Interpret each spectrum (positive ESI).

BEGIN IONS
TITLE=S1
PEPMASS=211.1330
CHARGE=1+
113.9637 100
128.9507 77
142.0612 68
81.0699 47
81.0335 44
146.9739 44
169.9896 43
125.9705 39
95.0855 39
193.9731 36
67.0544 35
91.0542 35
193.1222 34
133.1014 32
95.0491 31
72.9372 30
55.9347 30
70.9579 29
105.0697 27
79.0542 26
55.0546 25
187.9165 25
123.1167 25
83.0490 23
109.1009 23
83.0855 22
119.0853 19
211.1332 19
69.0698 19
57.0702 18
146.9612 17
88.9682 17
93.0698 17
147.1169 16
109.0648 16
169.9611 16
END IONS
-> C12H19O3+; most likely C12H18O3 as [M+H]+. No structure assigned. Elutes at 367 s.
Peaks:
  55.0546: C4H7+
  57.0702: C4H9+
  67.0544: C5H7+
  69.0698: C5H9+
  79.0542: C6H7+
  81.0335: C5H5O+
  81.0699: C6H9+
  83.0490: C5H7O+
  83.0855: C6H11+
  91.0542: C7H7+
  93.0698: C7H9+
  95.0491: C6H7O+
  95.0855: C7H11+
  105.0697: C8H9+
  109.0648: C7H9O+
  109.1009: C8H13+
  119.0853: C9H11+ loss of C3H8O3
  123.1167: C9H15+ loss of C3H4O3
  133.1014: C10H13+ loss of C2H6O3
  147.1169: C11H15+ loss of CH2O2 + H2O
  193.1222: C12H17O2+ loss of H2O
  211.1332: C12H19O3+ precursor

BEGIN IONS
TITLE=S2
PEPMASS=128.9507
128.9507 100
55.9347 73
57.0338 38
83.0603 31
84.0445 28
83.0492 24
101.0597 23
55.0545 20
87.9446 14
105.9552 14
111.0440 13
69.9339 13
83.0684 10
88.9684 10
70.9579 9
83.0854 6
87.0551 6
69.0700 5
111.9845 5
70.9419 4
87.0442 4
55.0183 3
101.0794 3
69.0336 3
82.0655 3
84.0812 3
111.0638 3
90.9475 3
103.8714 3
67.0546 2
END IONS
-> Tentative composition C2H3Cl2O2+. Elutes at 367 s.

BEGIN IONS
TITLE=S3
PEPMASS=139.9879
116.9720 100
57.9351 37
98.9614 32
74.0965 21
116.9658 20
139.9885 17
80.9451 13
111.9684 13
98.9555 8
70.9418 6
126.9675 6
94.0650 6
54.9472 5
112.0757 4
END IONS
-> Likely inorganic or metal-containing ion. This scan alone may not settle the call. Elutes at 367 s.

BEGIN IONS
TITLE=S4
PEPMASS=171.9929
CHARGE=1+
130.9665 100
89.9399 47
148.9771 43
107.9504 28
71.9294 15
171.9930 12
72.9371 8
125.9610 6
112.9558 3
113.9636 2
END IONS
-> Likely inorganic or metal-containing ion. Elutes at 369 s.

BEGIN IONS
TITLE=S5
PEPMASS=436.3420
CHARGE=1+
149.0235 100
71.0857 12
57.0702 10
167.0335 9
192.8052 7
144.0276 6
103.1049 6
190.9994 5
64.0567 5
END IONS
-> C26H46NO4+; most likely C26H42O4 as [M+NH4]+. No structure assigned. Class: Benzene and substituted derivatives. Elutes at 369 s.
Peaks:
  57.0702: C4H9+
  71.0857: C5H11+
  149.0235: C8H5O3+
  167.0335: C8H7O4+
Ranked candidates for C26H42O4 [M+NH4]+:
  Dinonyl phthalate, CCCCCCCCCOC(=O)c1ccccc1C(=O)OCCCCCCCCC 11%
  Octyl decyl phthalate, CCCCCCCCCCOC(=O)c1ccccc1C(=O)OCCCCCCCC 5%
  1-O-heptyl 2-O-undecyl benzene-1,2-dicarboxylate, CCCCCCCCCCCOC(=O)c1ccccc1C(=O)OCCCCCCC 4%
  bis(2-ethylheptyl) benzene-1,2-dicarboxylate, CCCCCC(CC)COC(=O)c1ccccc1C(=O)OCC(CC)CCCCC 3%
  other 77%

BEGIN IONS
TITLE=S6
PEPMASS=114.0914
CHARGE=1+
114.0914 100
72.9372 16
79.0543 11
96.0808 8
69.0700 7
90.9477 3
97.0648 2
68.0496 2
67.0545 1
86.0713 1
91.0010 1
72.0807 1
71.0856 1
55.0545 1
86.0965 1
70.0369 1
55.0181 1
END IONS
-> C6H12NO+; most likely C6H11NO as [M+H]+. No structure assigned. Elutes at 370 s.
Peaks:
  55.0545: C4H7+ loss of C2H5NO
  67.0545: C5H7+ loss of CH5NO
  68.0496: C4H6N+ loss of C2H6O
  69.0700: C5H9+ loss of CH3NO
  71.0856: C5H11+ loss of HNCO
  72.0807: C4H10N+ loss of C2H2O
  79.0543: C6H7+ loss of H2O + NH3
  86.0965: C5H12N+ loss of CO
  96.0808: C6H10N+ loss of H2O
  97.0648: C6H9O+ loss of NH3
  114.0914: C6H12NO+ precursor
Ranked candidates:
  Caprolactam, OC1=NCCCCC1 as [M+H]+ 34%
  Aminocaproic acid, NCCCCCC(=O)O as [M+H-H2O]+ 4%
  other 62%

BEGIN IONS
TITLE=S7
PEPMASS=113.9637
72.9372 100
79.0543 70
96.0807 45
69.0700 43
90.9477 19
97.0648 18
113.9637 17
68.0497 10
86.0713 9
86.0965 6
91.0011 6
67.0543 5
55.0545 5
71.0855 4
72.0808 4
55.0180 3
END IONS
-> Reads as iron adduct ion (FeC2H4NO+). Elutes at 370 s.

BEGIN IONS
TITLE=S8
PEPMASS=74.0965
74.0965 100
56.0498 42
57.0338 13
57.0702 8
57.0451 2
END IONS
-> Tentative composition C4H12N+. Elutes at 371 s.

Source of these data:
Species: Mus musculus
Mass spectrometer: Q Exactive
Study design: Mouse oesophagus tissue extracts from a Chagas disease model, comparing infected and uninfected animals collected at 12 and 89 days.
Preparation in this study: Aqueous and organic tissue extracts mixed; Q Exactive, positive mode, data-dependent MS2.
Material: oesophagus tissue
Method: Q Exactive, positive mode, ddMS2
Extract: aqueous and organic extracts mixed
Project: Mice GIMap Oesophagus Positive
Accession: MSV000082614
